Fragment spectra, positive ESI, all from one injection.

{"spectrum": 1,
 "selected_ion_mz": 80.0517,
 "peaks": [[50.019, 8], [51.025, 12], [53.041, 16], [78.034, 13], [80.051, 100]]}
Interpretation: Composition C5H6N+; not identified further. It comes off at 7 s.

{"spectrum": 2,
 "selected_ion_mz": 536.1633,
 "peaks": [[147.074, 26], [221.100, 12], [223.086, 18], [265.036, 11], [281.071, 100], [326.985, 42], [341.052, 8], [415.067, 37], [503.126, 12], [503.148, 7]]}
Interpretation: Likely siloxane background ion. A better scan would help confirm this. (p = 0.93). It comes off at 7 s.

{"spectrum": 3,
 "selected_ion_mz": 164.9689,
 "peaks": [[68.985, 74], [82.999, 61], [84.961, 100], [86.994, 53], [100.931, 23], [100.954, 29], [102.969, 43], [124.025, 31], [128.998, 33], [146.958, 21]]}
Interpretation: Likely inorganic or metal-containing ion. (p = 0.80). It comes off at 33 s.

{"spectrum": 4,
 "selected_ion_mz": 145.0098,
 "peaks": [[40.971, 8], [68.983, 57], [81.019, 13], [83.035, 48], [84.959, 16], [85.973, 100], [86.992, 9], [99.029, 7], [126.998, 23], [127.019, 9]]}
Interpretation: Likely inorganic or metal-containing ion. (p = 0.80). It comes off at 33 s.

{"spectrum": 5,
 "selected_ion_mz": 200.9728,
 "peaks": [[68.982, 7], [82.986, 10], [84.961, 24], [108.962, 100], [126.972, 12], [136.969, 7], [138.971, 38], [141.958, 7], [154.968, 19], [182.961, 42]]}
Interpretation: Likely inorganic or metal-containing ion. (p = 0.80). It comes off at 34 s.

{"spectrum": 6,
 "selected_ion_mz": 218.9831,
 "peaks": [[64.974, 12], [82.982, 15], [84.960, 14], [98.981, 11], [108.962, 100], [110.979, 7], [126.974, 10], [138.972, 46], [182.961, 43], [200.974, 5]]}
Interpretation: Likely inorganic or metal-containing ion. (p = 0.80). It comes off at 34 s.

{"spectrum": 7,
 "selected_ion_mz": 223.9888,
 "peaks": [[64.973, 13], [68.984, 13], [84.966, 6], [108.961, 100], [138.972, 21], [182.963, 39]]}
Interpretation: Likely inorganic or metal-containing ion. (p = 0.80). It comes off at 34 s.

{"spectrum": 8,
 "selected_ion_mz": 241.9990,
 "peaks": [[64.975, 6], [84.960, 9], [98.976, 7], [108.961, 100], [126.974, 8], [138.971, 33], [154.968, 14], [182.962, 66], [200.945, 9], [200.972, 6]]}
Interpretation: Likely inorganic or metal-containing ion. (p = 0.80). It comes off at 34 s.

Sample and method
Source given for the study: unidentified soil organisms
MS platform: TripleTOF 5600
Method: positive mode, TripleTOF 5600
Material: soil
Project: Nitrogen deposition soil samples
Accession: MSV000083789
